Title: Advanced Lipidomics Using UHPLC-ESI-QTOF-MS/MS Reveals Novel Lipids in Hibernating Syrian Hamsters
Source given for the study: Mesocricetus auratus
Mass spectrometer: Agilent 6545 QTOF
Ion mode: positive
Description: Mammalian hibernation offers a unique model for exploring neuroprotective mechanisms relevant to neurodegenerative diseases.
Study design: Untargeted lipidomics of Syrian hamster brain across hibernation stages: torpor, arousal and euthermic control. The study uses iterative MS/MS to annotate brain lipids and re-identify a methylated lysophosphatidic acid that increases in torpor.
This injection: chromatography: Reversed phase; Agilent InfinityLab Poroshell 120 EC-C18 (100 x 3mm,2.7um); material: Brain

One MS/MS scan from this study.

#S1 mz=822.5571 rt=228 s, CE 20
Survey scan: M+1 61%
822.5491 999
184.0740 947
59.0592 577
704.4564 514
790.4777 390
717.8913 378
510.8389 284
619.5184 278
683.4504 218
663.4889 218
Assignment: Fragments with one fitting formula: 59.0592 C2H7N2+. No formula scored well. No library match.
